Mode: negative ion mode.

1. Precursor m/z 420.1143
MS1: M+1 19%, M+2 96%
78.9180[1000] Br-
131.0150[86]
248.1652[83]
340.1883[184] C17H22N7O- loss of HBr
Call: Ion formula probably C17H23BrN7O-. A better scan would help confirm this. (p = 0.80). RT = 78 s Collision energy 57.

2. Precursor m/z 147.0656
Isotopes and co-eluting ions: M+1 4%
57.0338[232] C3H5O- loss of C3H6O3
68.9945[180]
71.0492[243] C4H7O- loss of C2H4O3
73.0788[120]
84.0110[169]
85.0286[740] C4H5O2- loss of C2H6O2
87.9240[239]
101.0235[405] C4H5O3- loss of C2H6O
102.9478[397]
103.0390[204] C4H7O3- loss of C2H4O
123.9456[295]
147.0659[1000] C6H11O4- precursor
Call: Ion formula probably C6H11O4-. (p = 0.88). RT = 78 s Collision energy 57.

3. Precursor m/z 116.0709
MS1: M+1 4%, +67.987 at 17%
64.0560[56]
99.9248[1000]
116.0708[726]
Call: Composition C5H10NO2-; not identified further. A better scan would help confirm this. RT = 79 s Collision energy 57.

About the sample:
Mass spectrometer: Thermo Q Exactive HF hybrid Orbitrap
Study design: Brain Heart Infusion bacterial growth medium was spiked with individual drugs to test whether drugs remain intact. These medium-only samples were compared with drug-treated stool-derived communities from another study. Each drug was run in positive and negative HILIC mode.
Run details: treatment: vehicle (DMSO); material: bacterial growth medium; medium: Brain Heart Infusion; dose: 20 µM; run type: medium control
Dataset: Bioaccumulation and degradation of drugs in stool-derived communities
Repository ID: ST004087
